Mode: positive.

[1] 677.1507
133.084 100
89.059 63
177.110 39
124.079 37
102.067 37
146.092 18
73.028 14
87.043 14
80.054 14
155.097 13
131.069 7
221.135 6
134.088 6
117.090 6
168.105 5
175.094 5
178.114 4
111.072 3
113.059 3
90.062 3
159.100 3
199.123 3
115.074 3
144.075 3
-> Small ions: 89.059 C4H9O2+, 87.043 C4H7O2+, 73.028 C3H5O2+. Often a marker: 89.059 (polyethylene glycol unit); isomers are possible. It comes off at 3.1 min.

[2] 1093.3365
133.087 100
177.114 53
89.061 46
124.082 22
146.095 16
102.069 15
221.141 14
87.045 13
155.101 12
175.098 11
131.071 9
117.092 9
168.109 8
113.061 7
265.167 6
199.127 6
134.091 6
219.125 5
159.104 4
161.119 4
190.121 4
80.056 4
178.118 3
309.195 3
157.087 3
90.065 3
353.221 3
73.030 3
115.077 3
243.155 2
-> Small ions: 117.092 C6H13O2+, 89.061 C4H9O2+, 87.045 C4H7O2+. Often a marker: 89.061 (polyethylene glycol unit); isomers are possible. It comes off at 3.2 min.

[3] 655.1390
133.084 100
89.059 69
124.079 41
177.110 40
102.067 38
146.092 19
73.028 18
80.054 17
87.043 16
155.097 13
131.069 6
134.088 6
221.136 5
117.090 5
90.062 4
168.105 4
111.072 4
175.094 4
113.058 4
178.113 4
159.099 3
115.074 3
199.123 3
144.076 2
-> Small ions: 89.059 C4H9O2+, 87.043 C4H7O2+, 73.028 C3H5O2+. Often a marker: 89.059 (polyethylene glycol unit); isomers are possible. It comes off at 3.1 min.

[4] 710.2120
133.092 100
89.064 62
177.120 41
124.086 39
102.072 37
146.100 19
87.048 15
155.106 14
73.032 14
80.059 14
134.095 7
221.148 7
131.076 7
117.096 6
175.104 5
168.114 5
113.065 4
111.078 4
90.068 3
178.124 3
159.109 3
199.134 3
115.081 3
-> No annotation. It comes off at 3.2 min.

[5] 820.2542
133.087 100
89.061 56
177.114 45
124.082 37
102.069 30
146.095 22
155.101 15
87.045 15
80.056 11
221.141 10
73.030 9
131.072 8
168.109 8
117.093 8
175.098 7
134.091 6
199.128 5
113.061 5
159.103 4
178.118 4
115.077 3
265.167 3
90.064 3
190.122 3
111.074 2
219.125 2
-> Small ions: 89.061 C4H9O2+, 87.045 C4H7O2+, 73.030 C3H5O2+. Often a marker: 89.061 (polyethylene glycol unit); isomers are possible. It comes off at 3.2 min.

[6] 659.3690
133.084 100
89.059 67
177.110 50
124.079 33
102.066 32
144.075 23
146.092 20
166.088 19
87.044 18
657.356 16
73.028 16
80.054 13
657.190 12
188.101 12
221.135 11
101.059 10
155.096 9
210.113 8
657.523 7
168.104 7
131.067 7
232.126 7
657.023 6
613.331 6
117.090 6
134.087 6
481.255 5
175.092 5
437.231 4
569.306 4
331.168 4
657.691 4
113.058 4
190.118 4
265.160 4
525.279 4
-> Small ions: 89.059 C4H9O2+, 87.044 C4H7O2+, 73.028 C3H5O2+. Often a marker: 89.059 (polyethylene glycol unit); isomers are possible. It comes off at 3.4 min.

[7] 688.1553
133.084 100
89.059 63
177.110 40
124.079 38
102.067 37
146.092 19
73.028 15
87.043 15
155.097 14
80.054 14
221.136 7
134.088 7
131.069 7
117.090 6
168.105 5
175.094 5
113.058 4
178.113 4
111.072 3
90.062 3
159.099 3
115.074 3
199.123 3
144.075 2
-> Small ions: 89.059 C4H9O2+, 87.043 C4H7O2+, 73.028 C3H5O2+. Often a marker: 89.059 (polyethylene glycol unit); isomers are possible. It comes off at 3.1 min.

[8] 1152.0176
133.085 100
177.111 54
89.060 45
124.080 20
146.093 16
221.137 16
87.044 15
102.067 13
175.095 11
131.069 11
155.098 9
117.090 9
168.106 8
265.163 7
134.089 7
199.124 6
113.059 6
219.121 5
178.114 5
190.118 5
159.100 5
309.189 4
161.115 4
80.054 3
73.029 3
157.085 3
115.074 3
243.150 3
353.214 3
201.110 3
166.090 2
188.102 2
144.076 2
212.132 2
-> Small ions: 89.060 C4H9O2+, 87.044 C4H7O2+. Often a marker: 89.060 (polyethylene glycol unit); isomers are possible. It comes off at 3.2 min.

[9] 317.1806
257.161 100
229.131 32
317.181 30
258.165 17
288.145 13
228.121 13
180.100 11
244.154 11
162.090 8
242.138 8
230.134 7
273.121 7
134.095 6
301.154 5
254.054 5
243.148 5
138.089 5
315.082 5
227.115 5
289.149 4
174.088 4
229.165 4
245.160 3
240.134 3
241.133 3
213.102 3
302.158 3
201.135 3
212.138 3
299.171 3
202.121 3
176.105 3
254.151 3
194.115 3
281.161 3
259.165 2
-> Losses from the precursor: C2H4O2 to 257.161. Candidate ion formulas, none certain: C13H25N4O5+ (score 0.53, explains 79%). If right, neutral C13H24N4O5, [M+H]+. If C13H25N4O5+: fragments: 273.121 C10H17N4O5+, 257.161 C11H21N4O3+, 244.154 C12H22NO4+, 242.138 C12H20NO4+, 229.131 C9H17N4O3+. It comes off at 3.4 min.

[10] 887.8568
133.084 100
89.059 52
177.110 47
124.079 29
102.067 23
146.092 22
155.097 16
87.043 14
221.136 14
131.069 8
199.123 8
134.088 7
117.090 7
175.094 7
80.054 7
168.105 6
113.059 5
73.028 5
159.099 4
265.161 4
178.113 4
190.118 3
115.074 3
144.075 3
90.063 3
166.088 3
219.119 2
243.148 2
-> Small ions: 89.059 C4H9O2+, 87.043 C4H7O2+. Often a marker: 89.059 (polyethylene glycol unit); isomers are possible. It comes off at 3.1 min.

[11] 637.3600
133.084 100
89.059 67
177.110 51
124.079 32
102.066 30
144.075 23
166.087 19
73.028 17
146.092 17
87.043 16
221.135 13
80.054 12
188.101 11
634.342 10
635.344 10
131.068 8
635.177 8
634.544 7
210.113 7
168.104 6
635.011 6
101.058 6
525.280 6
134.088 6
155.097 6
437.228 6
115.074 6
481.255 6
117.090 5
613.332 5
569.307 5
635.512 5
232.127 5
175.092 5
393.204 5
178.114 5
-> Small ions: 89.059 C4H9O2+, 87.043 C4H7O2+, 73.028 C3H5O2+. Often a marker: 89.059 (polyethylene glycol unit); isomers are possible. It comes off at 3.4 min.

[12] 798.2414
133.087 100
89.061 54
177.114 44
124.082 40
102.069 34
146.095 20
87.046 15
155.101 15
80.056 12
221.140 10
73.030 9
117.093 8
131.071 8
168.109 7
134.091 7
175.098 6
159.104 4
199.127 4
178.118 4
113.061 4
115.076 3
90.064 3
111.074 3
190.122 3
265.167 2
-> Small ions: 89.061 C4H9O2+, 73.030 C3H5O2+. Often a marker: 89.061 (polyethylene glycol unit); isomers are possible. It comes off at 3.2 min.

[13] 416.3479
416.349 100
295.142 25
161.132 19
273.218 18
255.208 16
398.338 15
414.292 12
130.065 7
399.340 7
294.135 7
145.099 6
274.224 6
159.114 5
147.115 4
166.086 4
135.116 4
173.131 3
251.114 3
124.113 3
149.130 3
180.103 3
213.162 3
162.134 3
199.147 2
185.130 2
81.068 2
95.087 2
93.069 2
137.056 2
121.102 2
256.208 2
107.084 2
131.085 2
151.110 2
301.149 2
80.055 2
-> Losses from the precursor: H2O to 398.338. Small ions: 124.113 C8H14N+, 121.102 C9H13+. It comes off at 3.5 min.

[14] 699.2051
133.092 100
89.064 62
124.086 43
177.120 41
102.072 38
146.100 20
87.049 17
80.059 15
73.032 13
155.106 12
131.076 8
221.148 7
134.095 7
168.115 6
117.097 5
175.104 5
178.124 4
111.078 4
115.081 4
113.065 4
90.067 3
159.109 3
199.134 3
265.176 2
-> Unknown. It comes off at 3.2 min.

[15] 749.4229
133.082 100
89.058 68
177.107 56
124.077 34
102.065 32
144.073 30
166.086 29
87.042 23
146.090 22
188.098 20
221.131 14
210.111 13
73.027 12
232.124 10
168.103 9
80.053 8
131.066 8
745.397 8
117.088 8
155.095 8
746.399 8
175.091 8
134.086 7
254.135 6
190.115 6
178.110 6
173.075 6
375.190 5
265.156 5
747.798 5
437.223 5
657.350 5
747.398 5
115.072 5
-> Small ions: 102.065 C3H8N3O+, 73.027 C3H5O2+. It comes off at 3.4 min.

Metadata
Sample: blank injection
